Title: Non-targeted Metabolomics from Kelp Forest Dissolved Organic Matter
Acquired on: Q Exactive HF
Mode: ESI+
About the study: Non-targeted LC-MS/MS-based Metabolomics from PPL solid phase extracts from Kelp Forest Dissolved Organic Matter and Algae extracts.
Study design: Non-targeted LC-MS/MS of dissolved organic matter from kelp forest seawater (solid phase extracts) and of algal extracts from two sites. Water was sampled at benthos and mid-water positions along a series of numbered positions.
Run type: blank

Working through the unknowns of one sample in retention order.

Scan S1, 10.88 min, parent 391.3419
strong (>30%): 89.0602 133.0861
medium (5-30%): 57.0705 [C4H9+] 71.0861 [C5H11+] 85.1015 [C6H13+] 107.0707 [C4H11O3+] 195.1231 [C8H19O5+]
weak (<5%): 59.0498 [C3H7O+] 151.0966 [C6H15O4+] 177.1115 220.2765 247.0711
Interpretation: [M+H]+ of C22H46O5; probably 2-[2-[2-(2-tetradecoxyethoxy)ethoxy]ethoxy]ethanol, CCCCCCCCCCCCCCOCCOCCOCCOCCO or a near isomer. Class: Organooxygen compounds. Confidence 0.71.
Chance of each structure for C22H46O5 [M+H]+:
  71% 2-[2-[2-(2-tetradecoxyethoxy)ethoxy]ethoxy]ethanol, CCCCCCCCCCCCCCOCCOCCOCCOCCO
  29% none of these

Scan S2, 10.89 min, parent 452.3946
strong (>30%): 89.0602 133.0861
medium (5-30%): 74.0971 177.1122 239.1492 [C10H23O6+]
weak (<5%): 57.0706 [C4H9+] 151.0963 [C6H15O4+] 195.1223
Interpretation: [M+NH4]+ of C24H50O6; probably CCCCCCCCCCCCCCOCCOCCOCCOCCOCCO or a near isomer. Class: Organooxygen compounds. Confidence 0.74.
Chance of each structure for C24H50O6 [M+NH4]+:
  74% CCCCCCCCCCCCCCOCCOCCOCCOCCOCCO
  26% none of these

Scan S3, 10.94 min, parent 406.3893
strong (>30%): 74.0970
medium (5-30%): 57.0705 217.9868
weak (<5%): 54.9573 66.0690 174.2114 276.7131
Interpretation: Small ions: 74.0970 C4H12N+, 57.0705 C4H9+.

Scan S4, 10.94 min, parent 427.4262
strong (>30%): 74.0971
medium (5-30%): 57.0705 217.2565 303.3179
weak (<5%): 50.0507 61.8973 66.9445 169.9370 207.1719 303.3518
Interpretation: Small ions: 74.0971 C4H12N+, 57.0705 C4H9+. Ranked ion formulas (unconfirmed): C26H55N2O2+ (40% of fragment height).

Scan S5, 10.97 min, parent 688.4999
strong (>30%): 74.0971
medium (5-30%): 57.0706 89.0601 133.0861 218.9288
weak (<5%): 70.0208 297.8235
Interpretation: Small ions: 133.0861 C6H13O3+, 89.0601 C4H9O2+, 74.0971 C4H12N+. Ranked ion formulas (unconfirmed): C37H70NO10+ (53% of fragment height).

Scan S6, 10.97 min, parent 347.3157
strong (>30%): 57.0706 [C4H9+] 71.0862 [C5H11+] 89.0603
medium (5-30%): 74.0968 85.1017 [C6H13+] 107.0704 [C4H11O3+] 133.0859 151.0965 [C6H15O4+]
weak (<5%): 69.0705 [C5H9+] 83.0859 [C6H11+] 97.1012 303.3367
Interpretation: [M+H]+ of C20H42O4; probably 2-[2-(2-tetradecoxyethoxy)ethoxy]ethanol, CCCCCCCCCCCCCCOCCOCCOCCO or a near isomer. Class: Organooxygen compounds. Confidence 0.71.
Chance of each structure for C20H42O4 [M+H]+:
  71% 2-[2-(2-tetradecoxyethoxy)ethoxy]ethanol, CCCCCCCCCCCCCCOCCOCCOCCO
  29% none of these

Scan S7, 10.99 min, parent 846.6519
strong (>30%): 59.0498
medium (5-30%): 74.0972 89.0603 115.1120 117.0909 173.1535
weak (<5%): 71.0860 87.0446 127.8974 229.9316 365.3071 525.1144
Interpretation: Small ions: 117.0909 C6H13O2+, 115.1120 C7H15O+, 89.0603 C4H9O2+.

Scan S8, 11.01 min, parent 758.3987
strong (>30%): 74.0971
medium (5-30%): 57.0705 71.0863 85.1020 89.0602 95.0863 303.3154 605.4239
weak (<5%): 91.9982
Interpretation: Small ions: 95.0863 C7H11+, 89.0602 C4H9O2+, 74.0971 C4H12N+, 57.0705 C4H9+. Ranked ion formulas (unconfirmed): C41H57N3NaO9+ (77% of fragment height).

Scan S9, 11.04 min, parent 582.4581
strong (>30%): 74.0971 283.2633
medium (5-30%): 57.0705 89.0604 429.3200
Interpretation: Ranked ion formulas (unconfirmed): C30H64NO9+ (79% of fragment height). If C30H64NO9+: peaks explained: 283.2633 C18H35O2+, 89.0604 C4H9O2+, 57.0705 C4H9+.

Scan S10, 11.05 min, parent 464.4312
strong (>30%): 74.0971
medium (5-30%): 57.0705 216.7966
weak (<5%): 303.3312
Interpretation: Small ions: 74.0971 C4H12N+, 57.0705 C4H9+.

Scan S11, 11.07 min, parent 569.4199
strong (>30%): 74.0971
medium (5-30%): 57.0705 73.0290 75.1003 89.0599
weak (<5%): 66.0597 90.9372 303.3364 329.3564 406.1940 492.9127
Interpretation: Small ions: 89.0599 C4H9O2+, 74.0971 C4H12N+, 73.0290 C3H5O2+, 57.0705 C4H9+.

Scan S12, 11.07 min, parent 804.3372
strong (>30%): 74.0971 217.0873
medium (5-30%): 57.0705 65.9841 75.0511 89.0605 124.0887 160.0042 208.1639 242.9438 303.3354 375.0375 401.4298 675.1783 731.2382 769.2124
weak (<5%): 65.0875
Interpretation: Small ions: 89.0605 C4H9O2+, 74.0971 C4H12N+, 57.0705 C4H9+.

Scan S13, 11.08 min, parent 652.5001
strong (>30%): 74.0970 [C4H12N+]
medium (5-30%): 57.0706 [C4H9+] 89.0605 309.2783
weak (<5%): 297.9778 303.3215
Interpretation: Tentative composition C34H70NO10+. This ion alone may not settle the call. Confidence 0.86.

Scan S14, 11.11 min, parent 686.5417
strong (>30%): 74.0971
medium (5-30%): 57.0707 [C4H9+] 89.0604 [C4H9O2+] 133.0859 [C6H13O3+] 303.3169
weak (<5%): 344.2008 357.6935
Interpretation: Tentative composition C35H76NO11+. Confidence 0.57.

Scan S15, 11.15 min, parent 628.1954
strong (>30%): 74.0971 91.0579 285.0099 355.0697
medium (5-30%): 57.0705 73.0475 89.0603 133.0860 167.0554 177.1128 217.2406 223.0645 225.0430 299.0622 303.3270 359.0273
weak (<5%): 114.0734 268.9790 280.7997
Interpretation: Likely siloxane background ion. Confidence 0.95.

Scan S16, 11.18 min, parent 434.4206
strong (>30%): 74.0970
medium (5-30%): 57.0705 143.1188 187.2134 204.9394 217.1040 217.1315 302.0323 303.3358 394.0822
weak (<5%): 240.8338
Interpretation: Small ions: 74.0970 C4H12N+, 57.0705 C4H9+.

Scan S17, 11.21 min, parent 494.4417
strong (>30%): 74.0971
medium (5-30%): 57.0707 [C4H9+] 217.7853
Interpretation: Tentative composition C27H60NO6+. This spectrum alone may not be enough to confirm it. Confidence 0.58.

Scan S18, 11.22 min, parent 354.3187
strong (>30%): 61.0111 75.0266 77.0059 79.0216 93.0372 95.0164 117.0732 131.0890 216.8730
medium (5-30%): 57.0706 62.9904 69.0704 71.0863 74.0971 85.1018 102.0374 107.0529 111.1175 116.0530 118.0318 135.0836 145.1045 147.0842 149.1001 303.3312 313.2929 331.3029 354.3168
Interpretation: Small ions: 111.1175 C8H15+, 85.1018 C6H13+, 74.0971 C4H12N+, 69.0704 C5H9+.

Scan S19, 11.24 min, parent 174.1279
strong (>30%): 174.1279 [C12H16N+ (precursor)]
medium (5-30%): 111.0556 118.0652 [C8H8N+ (C4H8 lost)] 132.0808 [C9H10N+ (C3H6 lost)] 133.0637 145.0888 [C10H11N+•] 159.1046 [C11H13N+•]
weak (<5%): 106.0651 [C7H8N+ (C5H8 lost)] 132.0560 134.0712 144.0801 146.0961 [C10H12N+ (C2H4 lost)] 147.0661 150.0662 158.0963 [C11H12N+ (CH4 lost)] 159.0660 169.0346
Interpretation: [M+H]+ of C12H15N, probably 2,2,4-Trimethyl-1,2-dihydroquinoline, CC1=CC(C)(C)Nc2ccccc21. Class: Quinolines and derivatives. Confidence 0.84.
Chance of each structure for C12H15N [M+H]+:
  84% 2,2,4-Trimethyl-1,2-dihydroquinoline, CC1=CC(C)(C)Nc2ccccc21
  16% none of these
